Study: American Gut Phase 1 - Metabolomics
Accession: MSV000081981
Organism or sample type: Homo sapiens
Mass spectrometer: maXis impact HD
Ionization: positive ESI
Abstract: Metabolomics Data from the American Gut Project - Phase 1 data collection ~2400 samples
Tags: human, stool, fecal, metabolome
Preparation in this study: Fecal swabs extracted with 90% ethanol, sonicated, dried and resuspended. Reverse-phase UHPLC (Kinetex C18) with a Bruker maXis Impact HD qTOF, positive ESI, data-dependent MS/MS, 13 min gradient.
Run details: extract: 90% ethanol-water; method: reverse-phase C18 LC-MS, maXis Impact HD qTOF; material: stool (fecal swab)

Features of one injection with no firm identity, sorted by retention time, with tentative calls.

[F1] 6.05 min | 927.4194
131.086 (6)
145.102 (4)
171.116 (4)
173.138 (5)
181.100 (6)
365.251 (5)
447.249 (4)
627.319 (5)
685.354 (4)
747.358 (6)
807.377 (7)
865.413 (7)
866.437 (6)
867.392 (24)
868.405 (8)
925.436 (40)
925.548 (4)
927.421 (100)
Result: Best ion formula, uncertain: C43H68NaO20+.
Peak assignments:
- 131.086: C10H11+
- 145.102: C11H13+
- 171.116: C13H15+
- 181.100: C14H13+
- 365.251: C18H37O7+
- 447.249: C27H36NaO4+
- 685.354: C36H54NaO11+
- 865.413: C42H66NaO17+ (loss of CH2O3)
- 867.392: C41H64NaO18+ (loss of C2H4O2)
- 927.421: C43H68NaO20+ (precursor)

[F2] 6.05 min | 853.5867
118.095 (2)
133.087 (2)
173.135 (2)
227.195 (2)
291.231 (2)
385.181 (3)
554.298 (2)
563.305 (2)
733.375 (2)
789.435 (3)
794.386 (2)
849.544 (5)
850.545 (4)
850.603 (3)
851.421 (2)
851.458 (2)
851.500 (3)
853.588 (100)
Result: Best ion formula, uncertain: C42H86NaO15+. Another ion of the same compound would help confirm this.

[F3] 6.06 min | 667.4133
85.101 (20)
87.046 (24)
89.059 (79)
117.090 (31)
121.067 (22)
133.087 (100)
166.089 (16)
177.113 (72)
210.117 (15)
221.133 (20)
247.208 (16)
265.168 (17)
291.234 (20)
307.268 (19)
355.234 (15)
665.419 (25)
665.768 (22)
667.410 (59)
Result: Low-mass fragments fit 89.059 C4H9O2+, 85.101 C6H13+.

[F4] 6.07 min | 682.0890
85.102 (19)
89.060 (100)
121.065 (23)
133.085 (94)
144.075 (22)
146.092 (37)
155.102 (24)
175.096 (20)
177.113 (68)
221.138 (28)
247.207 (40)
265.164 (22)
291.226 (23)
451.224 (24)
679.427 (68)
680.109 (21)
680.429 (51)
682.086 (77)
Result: Low-mass fragments fit 146.092 C5H12N3O2+, 89.060 C4H9O2+, 85.102 C6H13+.

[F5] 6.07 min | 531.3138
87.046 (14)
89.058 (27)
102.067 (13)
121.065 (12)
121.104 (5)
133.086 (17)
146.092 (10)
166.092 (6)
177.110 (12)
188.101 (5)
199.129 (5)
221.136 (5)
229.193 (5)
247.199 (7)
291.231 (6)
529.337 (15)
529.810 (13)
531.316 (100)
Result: Best ion formula, uncertain: C27H47O10+. A better scan would help confirm this.

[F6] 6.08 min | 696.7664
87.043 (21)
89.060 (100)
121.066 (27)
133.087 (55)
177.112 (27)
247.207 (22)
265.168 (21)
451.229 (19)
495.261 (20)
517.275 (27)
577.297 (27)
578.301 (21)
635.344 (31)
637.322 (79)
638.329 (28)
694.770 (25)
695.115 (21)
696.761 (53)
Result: Low-mass fragments fit 89.060 C4H9O2+, 87.043 C4H7O2+.

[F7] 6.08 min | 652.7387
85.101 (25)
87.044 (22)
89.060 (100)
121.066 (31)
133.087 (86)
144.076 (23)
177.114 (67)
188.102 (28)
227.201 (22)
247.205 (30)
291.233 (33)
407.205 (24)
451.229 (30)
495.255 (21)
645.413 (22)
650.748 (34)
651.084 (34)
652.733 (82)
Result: Low-mass fragments fit 144.076 C5H10N3O2+, 89.060 C4H9O2+, 87.044 C4H7O2+, 85.101 C6H13+.

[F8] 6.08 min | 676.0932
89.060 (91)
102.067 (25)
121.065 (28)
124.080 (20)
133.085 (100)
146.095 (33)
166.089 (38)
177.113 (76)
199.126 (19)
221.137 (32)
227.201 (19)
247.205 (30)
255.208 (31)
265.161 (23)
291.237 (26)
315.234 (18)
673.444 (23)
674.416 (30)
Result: Low-mass fragments fit 121.065 C8H9O+, 89.060 C4H9O2+.

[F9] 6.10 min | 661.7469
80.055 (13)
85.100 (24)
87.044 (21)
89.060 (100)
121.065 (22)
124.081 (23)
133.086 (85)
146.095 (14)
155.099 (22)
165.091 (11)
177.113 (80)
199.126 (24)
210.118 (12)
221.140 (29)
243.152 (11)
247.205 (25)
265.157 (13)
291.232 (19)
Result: Low-mass fragments fit 89.060 C4H9O2+, 87.044 C4H7O2+, 85.100 C6H13+.

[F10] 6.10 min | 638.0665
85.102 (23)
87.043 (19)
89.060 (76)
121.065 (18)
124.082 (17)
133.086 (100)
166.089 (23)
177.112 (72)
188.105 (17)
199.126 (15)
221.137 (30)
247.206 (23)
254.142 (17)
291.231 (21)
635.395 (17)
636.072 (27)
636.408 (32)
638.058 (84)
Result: Low-mass fragments fit 89.060 C4H9O2+, 87.043 C4H7O2+.

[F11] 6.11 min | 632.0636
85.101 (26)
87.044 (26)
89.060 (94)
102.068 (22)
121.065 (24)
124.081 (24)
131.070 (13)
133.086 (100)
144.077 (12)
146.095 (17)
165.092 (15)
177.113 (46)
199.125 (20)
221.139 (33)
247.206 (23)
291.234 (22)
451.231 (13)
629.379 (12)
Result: Low-mass fragments fit 165.092 C10H13O2+, 121.065 C8H9O+, 89.060 C4H9O2+, 87.044 C4H7O2+, 85.101 C6H13+.

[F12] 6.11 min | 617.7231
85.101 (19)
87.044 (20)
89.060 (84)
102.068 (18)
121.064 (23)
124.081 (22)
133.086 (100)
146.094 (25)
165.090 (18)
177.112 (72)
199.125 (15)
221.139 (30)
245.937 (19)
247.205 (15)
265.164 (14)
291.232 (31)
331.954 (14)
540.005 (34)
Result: Low-mass fragments fit 89.060 C4H9O2+, 87.044 C4H7O2+, 85.101 C6H13+.

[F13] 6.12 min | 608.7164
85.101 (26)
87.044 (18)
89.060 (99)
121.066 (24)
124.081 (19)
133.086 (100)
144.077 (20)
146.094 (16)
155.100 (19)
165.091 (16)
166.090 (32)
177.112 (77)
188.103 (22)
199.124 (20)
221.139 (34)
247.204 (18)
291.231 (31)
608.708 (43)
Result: Low-mass fragments fit 89.060 C4H9O2+, 87.044 C4H7O2+, 85.101 C6H13+.

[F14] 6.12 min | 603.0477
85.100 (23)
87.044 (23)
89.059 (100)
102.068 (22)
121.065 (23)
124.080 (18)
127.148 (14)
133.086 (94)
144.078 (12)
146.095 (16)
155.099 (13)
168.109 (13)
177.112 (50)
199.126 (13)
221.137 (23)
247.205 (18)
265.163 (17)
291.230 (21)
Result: Low-mass fragments fit 127.148 C9H19+, 89.059 C4H9O2+, 87.044 C4H7O2+, 85.100 C6H13+.

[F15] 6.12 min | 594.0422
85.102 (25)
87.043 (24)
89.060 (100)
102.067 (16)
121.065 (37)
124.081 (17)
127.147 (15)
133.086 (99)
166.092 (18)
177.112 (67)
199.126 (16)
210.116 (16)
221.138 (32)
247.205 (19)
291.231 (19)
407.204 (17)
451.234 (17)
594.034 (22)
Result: Low-mass fragments fit 127.147 C9H19+, 89.060 C4H9O2+, 87.043 C4H7O2+, 85.102 C6H13+.

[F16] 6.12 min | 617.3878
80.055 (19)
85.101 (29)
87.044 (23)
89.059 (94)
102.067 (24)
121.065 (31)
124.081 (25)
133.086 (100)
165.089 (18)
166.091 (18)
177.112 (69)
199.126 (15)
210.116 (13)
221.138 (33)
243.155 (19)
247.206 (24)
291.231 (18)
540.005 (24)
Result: Best ion formula, uncertain: C30H58NaO11+. The call may need more than this one scan.
Peak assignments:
- 85.101: C6H13+
- 87.044: C4H7O2+
- 89.059: C4H9O2+
- 121.065: C8H9O+
- 221.138: C10H21O5+
- 243.155: C11H24NaO4+
- 247.206: C17H27O+

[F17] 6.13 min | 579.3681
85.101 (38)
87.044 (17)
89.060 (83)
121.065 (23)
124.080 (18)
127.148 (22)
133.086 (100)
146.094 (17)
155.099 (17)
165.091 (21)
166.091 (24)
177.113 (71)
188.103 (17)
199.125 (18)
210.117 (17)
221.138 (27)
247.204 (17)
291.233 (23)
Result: Low-mass fragments fit 127.148 C9H19+, 89.060 C4H9O2+, 87.044 C4H7O2+, 85.101 C6H13+.

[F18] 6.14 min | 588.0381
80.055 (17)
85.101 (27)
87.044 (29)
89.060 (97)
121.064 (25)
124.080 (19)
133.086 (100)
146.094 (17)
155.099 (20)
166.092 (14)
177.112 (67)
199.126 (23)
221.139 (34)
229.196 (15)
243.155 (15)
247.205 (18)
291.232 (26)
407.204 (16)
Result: Low-mass fragments fit 89.060 C4H9O2+, 87.044 C4H7O2+, 85.101 C6H13+.

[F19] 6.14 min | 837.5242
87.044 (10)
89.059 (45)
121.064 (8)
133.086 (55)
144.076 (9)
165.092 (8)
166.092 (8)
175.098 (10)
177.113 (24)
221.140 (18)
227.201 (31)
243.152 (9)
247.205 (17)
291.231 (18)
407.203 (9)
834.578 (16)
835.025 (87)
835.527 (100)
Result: Low-mass fragments fit 165.092 C10H13O2+, 89.059 C4H9O2+, 87.044 C4H7O2+.

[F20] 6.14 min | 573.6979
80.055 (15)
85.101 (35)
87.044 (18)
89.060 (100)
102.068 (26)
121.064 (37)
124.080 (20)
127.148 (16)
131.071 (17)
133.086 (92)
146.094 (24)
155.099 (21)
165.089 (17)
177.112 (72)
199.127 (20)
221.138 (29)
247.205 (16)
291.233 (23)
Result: Low-mass fragments fit 127.148 C9H19+, 89.060 C4H9O2+, 87.044 C4H7O2+, 85.101 C6H13+.

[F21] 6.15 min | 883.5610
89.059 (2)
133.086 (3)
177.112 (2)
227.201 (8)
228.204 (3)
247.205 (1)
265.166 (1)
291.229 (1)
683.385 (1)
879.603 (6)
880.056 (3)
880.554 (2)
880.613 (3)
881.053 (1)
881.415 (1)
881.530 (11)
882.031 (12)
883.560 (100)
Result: Best ion formula, uncertain: C42H84NaO17+.

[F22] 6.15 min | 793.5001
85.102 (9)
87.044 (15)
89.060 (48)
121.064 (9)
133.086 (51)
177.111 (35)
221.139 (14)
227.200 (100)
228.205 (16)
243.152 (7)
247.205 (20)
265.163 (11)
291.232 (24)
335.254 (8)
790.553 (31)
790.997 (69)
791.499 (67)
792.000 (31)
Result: Low-mass fragments fit 89.060 C4H9O2+, 87.044 C4H7O2+, 85.102 C6H13+.

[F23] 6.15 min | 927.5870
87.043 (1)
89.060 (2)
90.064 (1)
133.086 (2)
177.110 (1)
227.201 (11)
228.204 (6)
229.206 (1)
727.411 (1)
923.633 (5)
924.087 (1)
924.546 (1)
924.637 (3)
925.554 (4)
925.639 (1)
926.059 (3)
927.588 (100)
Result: Best ion formula, uncertain: C44H88NaO18+. A better scan would help confirm this.

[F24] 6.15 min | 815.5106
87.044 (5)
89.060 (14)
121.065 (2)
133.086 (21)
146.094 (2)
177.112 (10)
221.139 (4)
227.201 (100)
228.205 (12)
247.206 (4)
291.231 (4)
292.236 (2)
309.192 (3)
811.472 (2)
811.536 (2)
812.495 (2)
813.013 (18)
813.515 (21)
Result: Low-mass fragments fit 89.060 C4H9O2+, 87.044 C4H7O2+.

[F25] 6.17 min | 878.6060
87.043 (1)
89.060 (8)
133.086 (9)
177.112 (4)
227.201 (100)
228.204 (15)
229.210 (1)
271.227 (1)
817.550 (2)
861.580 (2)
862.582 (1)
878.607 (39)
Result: Likely CCCCCCCCCCCC(=O)OCCOCCOCCOCCOCCOCCOCCOCCOCCOCCOCCOCCOCCOCCOCCO or a close isomer (C42H84O17, [M+NH4]+). Likely class: Fatty Acyls.
Peak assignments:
- 89.060: C4H9O2+
- 227.201: C14H27O2+
- 878.607: C42H88NO17+ (precursor)
Structure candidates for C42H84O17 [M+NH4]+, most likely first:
- 76% CCCCCCCCCCCC(=O)OCCOCCOCCOCCOCCOCCOCCOCCOCCOCCOCCOCCOCCOCCOCCO
- 24% none of these
